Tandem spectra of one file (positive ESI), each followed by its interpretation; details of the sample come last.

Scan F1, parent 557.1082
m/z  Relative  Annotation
119.0260  2
137.0226  7  C7H5O3+
181.0849  3
189.1268  5
271.0593  6  C15H11O5+
343.0574  6
361.0708  14
402.0717  3
403.0810  53
421.0936  4
435.7249  3
455.0751  5  C26H15O8+
496.0958  3
521.0838  3
539.0967  100  C30H19O10+ loss of H2O
Call: C30H21O11+; most likely C30H20O11 as [M+H]+. No structure assigned. Eluted at 652 s.

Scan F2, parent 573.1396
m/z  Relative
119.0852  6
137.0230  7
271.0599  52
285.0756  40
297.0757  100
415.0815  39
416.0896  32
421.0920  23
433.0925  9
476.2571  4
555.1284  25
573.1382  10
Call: Tentative composition C31H25O11+. A better scan would help confirm this. Eluted at 654 s.

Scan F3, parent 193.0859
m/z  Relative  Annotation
83.7100  5
107.0487  21  C7H7O+ loss of C4H6O2
135.0436  100  C8H7O2+ loss of C3H6O
158.2490  5
173.5021  29
173.5203  8
Call: Ion formula C11H13O3+; adduct and structure open. Eluted at 657 s.
Ranked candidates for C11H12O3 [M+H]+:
- Piperonyl acetone, CC(=O)CCc1ccc2c(c1)OCO2, p=0.23
- 2,2-dimethyl-4H-1,3-benzodioxine-6-carbaldehyde, CC1(C)OCc2cc(C=O)ccc2O1, p=0.04
- other, p=0.73

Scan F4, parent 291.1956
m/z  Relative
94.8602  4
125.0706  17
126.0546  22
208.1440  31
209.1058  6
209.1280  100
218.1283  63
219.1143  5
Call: No annotation. Eluted at 660 s.

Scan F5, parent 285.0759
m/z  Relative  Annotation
95.0851  2
107.0846  1
131.0848  1
133.1010  2
171.0797  1  C12H11O+
197.1314  1
242.0568  15  C14H10O4+•
270.0208  2
270.0519  28  C15H10O5+•
285.0753  100  precursor
Call: [M+H]+ of C16H12O5; a weak lead is Acacetin, COc1ccc(-c2cc(=O)c3c(O)cc(O)cc3o2)cc1 or something close to it. Eluted at 661 s.
Ranked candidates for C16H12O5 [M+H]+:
- Acacetin, COc1ccc(-c2cc(=O)c3c(O)cc(O)cc3o2)cc1, p=0.10
- Genkwanin, COc1cc(O)c2c(=O)cc(-c3ccc(O)cc3)oc2c1, p=0.08
- other, p=0.82

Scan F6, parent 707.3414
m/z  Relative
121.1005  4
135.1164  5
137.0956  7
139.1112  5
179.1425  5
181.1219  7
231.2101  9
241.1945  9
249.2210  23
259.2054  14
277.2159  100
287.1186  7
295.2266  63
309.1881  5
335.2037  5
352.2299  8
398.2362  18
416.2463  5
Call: Fragments with one fitting formula: 139.1112 C9H15O+, 137.0956 C9H13O+. Eluted at 664 s.

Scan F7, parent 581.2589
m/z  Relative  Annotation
109.0277  14  C6H5O2+
127.0385  33  C6H7O3+
145.1005  23  C11H13+
159.1166  19  C12H15+
171.1163  14  C13H15+
173.1326  13  C13H17+
193.0858  18  C11H13O3+
199.1475  18  C15H19+
225.1637  34  C17H21+
227.1790  45  C17H23+
241.1575  15  C17H21O+
241.1943  26  C18H25+
243.1740  13  C17H23O+
251.1788  31  C19H23+
269.1896  79  C19H25O+
273.1841  37  C18H25O2+
287.2003  100  C19H27O2+
297.1851  18
Call: C29H41O12+; most likely C29H40O12 as [M+H]+. No structure assigned. Eluted at 664 s.

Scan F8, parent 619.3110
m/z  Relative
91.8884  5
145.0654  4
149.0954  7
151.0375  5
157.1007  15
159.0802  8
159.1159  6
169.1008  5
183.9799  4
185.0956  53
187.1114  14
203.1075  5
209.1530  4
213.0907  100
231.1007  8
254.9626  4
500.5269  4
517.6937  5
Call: Fragments with one fitting formula: 159.1159 C12H15+, 157.1007 C12H13+, 149.0954 C10H13O+. Eluted at 664 s.

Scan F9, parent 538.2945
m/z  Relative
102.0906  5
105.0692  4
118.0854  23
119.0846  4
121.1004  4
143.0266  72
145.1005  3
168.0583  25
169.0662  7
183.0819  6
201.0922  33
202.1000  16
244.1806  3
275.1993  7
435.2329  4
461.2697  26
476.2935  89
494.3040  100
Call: Candidate ion formulas, none certain: C27H44N3O6S+ 0.41. Fragments with one fitting formula: 118.0854 C5H12NO2+, 102.0906 C5H12NO+. Eluted at 668 s.

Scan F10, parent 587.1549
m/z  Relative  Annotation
100.9297  5
151.0386  55  C8H7O3+
285.0754  100  C16H13O5+
311.0906  12  C18H15O5+
330.9778  5
403.0792  6  C23H15O7+
429.0983  10
443.1131  36
444.1204  43
461.1213  13  C26H21O8+
562.1688  5
569.1437  35  C32H25O10+ loss of H2O
Call: C32H27O11+; most likely C32H26O11 as [M+H]+. No structure assigned. Eluted at 670 s.

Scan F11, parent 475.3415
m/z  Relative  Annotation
165.0906  100  C10H13O2+
185.0904  4
199.7691  4
213.1117  23  C11H17O4+
Call: Tentative composition C29H47O5+. A better scan would help confirm this. Eluted at 674 s.

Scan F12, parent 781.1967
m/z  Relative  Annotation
153.0181  100  C7H5O4+
171.0287  2
177.0529  2
179.0342  8  C9H7O4+
191.0342  12
195.0292  2
219.0288  3
299.0911  2
315.0874  3
341.1034  16
367.0827  2
449.1276  5  C18H25O13+
451.1078  2
493.1157  3
517.1155  10  C21H25O15+
559.1216  3
601.1381  29  C25H29O17+
601.2325  2
Call: Tentative composition C38H37O18+. Eluted at 677 s.

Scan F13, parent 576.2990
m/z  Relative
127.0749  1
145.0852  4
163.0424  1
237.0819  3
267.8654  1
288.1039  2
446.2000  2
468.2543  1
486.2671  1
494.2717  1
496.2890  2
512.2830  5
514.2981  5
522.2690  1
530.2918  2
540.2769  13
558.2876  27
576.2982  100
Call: Fragments with one fitting formula: 145.0852 C7H13O3+, 127.0749 C7H11O2+. Eluted at 679 s.

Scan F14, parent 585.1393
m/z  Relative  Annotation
137.0226  10  C7H5O3+
151.0387  3
255.2100  5
273.2209  7
299.0906  10  C17H15O5+
301.2159  3
309.0758  5
365.0646  4
401.0659  3
415.0805  4
417.0959  10  C24H17O7+
419.0730  3
449.1226  27  C25H21O8+
535.1028  4
536.1117  8
549.1199  3
552.1035  6
567.1276  100  C32H23O10+ loss of H2O
Call: Tentative composition C32H25O11+. Eluted at 682 s.

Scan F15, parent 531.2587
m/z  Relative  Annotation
109.1007  47  C8H13+
127.0383  32  C6H7O3+
133.1006  43  C10H13+
145.1008  45  C11H13+
147.1165  38  C11H15+
159.1165  51  C12H15+
161.1321  36  C12H17+
171.1165  38  C13H15+
173.1320  37  C13H17+
185.1319  46  C14H17+
197.1322  37  C15H17+
199.1477  79  C15H19+
201.1635  73  C15H21+
237.1636  43  C18H21+
239.1790  62  C18H23+
241.1948  100  C18H25+
255.2105  71  C19H27+
283.2055  87  C20H27O+
Call: Tentative composition C29H39O9+. Eluted at 683 s.

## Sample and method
Organism or sample type: Sorghum bicolor
Mass spectrometer: Orbitrap Fusion
Study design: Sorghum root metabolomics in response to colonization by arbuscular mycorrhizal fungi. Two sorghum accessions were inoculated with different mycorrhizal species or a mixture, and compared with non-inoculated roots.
Sample metadata: strain: accession PI29; material: root; method: HSS T3 reversed-phase LC, positive ESI, Orbitrap Fusion
Data set: Sorghum Root Metabolomics
Keywords: Sorghum, root, plant
